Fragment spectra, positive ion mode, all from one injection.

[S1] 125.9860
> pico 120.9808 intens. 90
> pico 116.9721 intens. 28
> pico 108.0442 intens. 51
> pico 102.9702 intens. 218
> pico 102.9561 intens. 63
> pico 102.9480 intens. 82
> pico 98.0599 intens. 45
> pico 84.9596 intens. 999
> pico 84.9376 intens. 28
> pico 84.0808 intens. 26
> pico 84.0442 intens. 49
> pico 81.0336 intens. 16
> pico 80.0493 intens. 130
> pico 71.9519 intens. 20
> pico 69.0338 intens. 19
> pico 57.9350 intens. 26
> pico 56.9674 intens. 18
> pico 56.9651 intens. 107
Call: Reads as calcium adduct ion (CaC3H4NO2+). Observed at 491 s.

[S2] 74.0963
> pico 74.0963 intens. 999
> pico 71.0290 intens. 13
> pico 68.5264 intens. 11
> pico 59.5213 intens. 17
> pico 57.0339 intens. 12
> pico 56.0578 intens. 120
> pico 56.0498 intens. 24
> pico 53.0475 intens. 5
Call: Best ion formula, uncertain: C4H12N+. Observed at 493 s.

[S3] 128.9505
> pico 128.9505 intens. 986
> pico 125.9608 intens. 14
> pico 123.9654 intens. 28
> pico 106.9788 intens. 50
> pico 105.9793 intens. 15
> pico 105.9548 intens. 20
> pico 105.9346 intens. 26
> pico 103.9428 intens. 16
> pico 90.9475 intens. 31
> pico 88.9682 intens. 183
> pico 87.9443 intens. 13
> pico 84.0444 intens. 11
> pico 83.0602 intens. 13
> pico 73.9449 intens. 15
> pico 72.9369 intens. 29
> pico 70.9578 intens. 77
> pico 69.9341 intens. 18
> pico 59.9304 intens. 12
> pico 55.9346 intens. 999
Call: Reads as inorganic or metal-containing ion. Observed at 499 s.

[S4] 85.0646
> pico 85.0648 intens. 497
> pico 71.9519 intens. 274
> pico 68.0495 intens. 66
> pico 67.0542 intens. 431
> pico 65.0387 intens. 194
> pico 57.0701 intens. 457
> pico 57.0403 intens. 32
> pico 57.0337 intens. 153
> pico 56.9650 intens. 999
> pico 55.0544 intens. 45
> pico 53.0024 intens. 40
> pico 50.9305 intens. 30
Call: Ion C5H9O+, likely [M+H]+ of C5H8O; structure open. Observed at 501 s.

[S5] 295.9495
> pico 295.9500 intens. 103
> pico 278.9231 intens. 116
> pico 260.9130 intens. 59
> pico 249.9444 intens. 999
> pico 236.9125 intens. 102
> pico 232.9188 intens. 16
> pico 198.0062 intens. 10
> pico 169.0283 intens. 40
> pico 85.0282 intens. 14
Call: Best ion formula, uncertain: C9H10BrClNO3+. The selected precursor is its M+2 isotope peak. Observed at 501 s.

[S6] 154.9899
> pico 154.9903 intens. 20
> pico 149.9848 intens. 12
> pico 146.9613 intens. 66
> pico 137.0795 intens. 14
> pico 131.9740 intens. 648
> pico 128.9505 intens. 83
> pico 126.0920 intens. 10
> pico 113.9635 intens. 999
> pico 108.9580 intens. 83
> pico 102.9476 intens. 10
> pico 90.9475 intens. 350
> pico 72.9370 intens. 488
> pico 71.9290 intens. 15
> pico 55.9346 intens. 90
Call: Reads as inorganic or metal-containing ion. Observed at 490 s.

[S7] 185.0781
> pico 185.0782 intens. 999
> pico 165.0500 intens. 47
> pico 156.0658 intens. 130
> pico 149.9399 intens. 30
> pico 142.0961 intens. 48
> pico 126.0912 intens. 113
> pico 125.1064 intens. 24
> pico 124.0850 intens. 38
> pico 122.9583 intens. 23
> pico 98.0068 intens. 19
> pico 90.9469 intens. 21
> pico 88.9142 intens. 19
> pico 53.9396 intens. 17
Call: Fragments with one fitting formula: 156.0658 C7H10NO3+. Observed at 494 s.

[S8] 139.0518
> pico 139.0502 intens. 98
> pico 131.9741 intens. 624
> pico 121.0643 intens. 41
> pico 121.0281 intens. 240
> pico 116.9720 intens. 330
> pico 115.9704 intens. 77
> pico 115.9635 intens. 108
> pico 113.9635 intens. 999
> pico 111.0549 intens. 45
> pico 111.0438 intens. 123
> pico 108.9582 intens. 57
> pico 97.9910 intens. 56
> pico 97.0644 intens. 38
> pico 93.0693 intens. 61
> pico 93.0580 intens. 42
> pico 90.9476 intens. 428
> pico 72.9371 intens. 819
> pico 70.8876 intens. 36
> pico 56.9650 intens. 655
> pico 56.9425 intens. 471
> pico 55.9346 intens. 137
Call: Reads as inorganic or metal-containing ion. Observed at 494 s.

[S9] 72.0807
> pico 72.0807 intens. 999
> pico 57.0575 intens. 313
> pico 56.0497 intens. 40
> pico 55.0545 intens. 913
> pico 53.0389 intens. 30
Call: Ion C4H10N+, likely [M+H]+ of C4H9N; structure open. Observed at 496 s.
Chance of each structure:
Pyrrolidine, C1CCNC1 as [M+H]+ 0.19
1-amino-2-methylpropan-2-ol, CC(C)(O)CN as [M+H-H2O]+ 0.05
other 0.76
Peak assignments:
55.0545 C4H7+
56.0497 C3H6N+
72.0807 C4H10N+ precursor

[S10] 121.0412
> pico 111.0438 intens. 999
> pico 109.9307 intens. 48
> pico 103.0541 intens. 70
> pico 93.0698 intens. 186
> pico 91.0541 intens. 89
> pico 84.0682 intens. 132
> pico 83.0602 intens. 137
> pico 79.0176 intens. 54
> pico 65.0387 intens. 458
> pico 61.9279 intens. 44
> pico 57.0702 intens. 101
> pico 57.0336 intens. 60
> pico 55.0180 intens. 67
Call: Fragments with one fitting formula: 79.0176 C5H3O+, 65.0387 C5H5+, 57.0702 C4H9+, 57.0336 C3H5O+. Observed at 499 s.

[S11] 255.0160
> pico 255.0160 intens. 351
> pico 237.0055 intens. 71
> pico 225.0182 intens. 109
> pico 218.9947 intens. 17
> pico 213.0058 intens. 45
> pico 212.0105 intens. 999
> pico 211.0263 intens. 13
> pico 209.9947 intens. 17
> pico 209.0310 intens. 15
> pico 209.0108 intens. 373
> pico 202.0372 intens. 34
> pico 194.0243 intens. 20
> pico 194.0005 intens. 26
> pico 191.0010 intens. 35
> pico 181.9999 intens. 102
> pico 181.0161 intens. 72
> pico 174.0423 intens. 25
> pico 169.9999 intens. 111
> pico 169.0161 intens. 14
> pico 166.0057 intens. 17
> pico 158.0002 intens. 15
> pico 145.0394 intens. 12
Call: Ion C10H8ClN2O4+, likely [M+H]+ of C10H7ClN2O4; structure open. Observed at 494 s.
Peak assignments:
169.9999 C7H5ClNO2+
181.0161 C8H6ClN2O+
181.9999 C8H5ClNO2+
209.0108 C9H6ClN2O2+
212.0105 C9H7ClNO3+
213.0058 C8H6ClN2O3+
237.0055 C10H6ClN2O3+
255.0160 C10H8ClN2O4+ precursor

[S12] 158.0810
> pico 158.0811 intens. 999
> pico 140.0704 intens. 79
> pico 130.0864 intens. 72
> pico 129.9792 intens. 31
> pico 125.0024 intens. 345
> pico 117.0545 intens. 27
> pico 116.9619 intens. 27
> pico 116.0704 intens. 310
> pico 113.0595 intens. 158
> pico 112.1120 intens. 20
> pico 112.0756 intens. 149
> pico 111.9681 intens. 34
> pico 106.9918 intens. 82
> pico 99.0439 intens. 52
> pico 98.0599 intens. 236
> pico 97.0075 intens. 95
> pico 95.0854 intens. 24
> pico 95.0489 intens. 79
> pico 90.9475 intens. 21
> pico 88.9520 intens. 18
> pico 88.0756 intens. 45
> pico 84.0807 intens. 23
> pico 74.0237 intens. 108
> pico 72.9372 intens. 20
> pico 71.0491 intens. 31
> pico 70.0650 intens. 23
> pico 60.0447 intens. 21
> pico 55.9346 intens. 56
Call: Composition C7H12NO3+; not identified further. Observed at 496 s.
Peak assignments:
60.0447 C2H6NO+
70.0650 C4H8N+
71.0491 C4H7O+
74.0237 C2H4NO2+
84.0807 C5H10N+
88.0756 C4H10NO+
95.0489 C6H7O+
98.0599 C5H8NO+
99.0439 C5H7O2+
112.0756 C6H10NO+
113.0595 C6H9O2+
116.0704 C5H10NO2+
117.0545 C5H9O3+
130.0864 C6H12NO2+
140.0704 C7H10NO2+
158.0811 C7H12NO3+ precursor

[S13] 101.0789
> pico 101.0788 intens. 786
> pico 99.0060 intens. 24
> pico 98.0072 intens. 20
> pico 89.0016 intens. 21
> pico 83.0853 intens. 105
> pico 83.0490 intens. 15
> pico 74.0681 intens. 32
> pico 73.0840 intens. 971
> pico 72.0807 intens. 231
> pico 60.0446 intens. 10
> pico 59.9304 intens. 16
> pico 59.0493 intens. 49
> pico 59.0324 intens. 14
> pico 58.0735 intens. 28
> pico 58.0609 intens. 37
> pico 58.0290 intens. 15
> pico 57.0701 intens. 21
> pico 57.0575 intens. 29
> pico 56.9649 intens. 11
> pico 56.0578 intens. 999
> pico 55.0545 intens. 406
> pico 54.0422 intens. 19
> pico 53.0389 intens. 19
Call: Composition C5H10NO+; not identified further. The selected precursor is its M+1 isotope peak. Observed at 497 s.

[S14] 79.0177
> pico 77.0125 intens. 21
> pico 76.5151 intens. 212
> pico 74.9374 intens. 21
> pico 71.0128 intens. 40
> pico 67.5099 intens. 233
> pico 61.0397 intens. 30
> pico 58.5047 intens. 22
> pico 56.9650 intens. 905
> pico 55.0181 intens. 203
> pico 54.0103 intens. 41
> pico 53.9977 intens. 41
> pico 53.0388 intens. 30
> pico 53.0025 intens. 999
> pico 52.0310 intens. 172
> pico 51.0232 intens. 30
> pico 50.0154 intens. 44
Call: Composition C5H3O+; not identified further. Possibly formed in the source. Observed at 500 s.

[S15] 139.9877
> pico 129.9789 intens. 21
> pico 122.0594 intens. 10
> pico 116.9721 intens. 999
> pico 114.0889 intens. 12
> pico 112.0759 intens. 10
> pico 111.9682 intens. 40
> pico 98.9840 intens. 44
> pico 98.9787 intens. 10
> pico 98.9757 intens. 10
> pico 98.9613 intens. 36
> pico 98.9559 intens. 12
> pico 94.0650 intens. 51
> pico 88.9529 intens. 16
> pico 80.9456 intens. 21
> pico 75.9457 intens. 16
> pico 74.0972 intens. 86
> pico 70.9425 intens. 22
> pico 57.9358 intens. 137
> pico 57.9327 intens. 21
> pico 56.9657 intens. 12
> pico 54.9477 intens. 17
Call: Reads as inorganic or metal-containing ion. Observed at 494 s.

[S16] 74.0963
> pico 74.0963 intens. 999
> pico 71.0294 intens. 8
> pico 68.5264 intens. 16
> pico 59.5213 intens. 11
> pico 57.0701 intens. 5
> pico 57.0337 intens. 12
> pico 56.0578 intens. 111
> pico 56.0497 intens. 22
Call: Best ion formula, uncertain: C4H12N+. Observed at 500 s.

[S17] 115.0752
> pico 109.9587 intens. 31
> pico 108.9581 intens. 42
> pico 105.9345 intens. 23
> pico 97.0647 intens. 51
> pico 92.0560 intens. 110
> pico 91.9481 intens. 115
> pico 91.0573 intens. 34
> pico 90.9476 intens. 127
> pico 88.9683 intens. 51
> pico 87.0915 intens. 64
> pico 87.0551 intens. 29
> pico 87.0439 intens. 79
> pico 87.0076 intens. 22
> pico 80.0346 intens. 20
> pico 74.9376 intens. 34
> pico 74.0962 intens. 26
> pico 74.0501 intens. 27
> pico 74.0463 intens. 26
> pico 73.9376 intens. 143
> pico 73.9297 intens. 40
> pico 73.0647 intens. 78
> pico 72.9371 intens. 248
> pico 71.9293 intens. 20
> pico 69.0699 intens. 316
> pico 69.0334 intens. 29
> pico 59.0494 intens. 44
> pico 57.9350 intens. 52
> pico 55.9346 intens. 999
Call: Ion C6H11O2+, likely [M+H]+ of C6H10O2; structure open. Some main peaks are unassigned, so the spectrum may be mixed. Observed at 494 s.

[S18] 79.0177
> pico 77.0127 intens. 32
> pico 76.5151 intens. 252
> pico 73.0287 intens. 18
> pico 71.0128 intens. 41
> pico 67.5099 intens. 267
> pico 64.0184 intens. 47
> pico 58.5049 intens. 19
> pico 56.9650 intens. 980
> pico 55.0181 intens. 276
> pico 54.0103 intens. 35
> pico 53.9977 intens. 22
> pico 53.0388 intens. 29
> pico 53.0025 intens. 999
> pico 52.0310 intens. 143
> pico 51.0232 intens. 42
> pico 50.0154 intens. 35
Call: Composition C5H3O+; not identified further. Possibly formed in the source. Observed at 492 s.

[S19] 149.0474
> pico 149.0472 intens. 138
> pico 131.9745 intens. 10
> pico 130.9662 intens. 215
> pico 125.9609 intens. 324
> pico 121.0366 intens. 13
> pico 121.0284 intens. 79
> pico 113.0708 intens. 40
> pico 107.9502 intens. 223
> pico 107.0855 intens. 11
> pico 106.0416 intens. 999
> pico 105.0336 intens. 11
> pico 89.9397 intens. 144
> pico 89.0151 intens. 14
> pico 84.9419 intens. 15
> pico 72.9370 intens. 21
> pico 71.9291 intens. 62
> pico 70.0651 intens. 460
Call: Neutral losses: HNCO to 106.0416. Fragments with one fitting formula: 70.0651 C4H8N+. Possible markers: 70.0651 (proline immonium). Observed at 490 s.

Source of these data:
Organism: Homo sapiens
Method: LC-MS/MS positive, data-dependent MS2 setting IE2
Material: plasma
Title: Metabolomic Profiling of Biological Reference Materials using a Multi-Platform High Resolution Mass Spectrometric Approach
Keywords: Metabolomics, Biofluid
